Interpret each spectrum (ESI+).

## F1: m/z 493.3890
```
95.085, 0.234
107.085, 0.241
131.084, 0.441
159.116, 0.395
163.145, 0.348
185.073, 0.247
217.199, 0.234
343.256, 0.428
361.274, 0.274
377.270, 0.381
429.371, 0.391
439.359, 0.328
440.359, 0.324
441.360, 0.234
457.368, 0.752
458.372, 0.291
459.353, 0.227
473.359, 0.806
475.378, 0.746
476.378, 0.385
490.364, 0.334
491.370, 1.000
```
Ion formula probably C30H53O5+. It comes off at 9.5 min.

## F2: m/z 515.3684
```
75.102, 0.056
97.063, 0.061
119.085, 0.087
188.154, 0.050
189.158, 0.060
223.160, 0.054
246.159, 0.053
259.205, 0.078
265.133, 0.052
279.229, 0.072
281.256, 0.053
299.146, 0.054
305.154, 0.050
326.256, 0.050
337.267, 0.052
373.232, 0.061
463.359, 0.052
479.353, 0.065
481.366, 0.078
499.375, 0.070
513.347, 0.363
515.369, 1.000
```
Ion formula probably C30H52NaO5+. This ion alone may not settle the call. It comes off at 9.5 min.

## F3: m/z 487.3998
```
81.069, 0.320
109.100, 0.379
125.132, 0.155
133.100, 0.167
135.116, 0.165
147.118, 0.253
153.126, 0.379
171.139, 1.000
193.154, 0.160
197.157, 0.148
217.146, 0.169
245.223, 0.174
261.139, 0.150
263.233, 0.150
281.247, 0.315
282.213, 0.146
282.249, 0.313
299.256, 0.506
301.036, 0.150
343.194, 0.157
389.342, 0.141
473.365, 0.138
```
Ion formula probably C28H55O6+. A better scan would help confirm this. It comes off at 9.5 min.

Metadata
Source: Homo sapiens
Instrument: maXis 4G
Preparation in this study: Plasma extracted with the blood plasma SOP; analysed by untargeted LC-MS/MS on a maXis 4G QTOF.
Run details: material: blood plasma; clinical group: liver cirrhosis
Project: Nobel twin study blood plasma
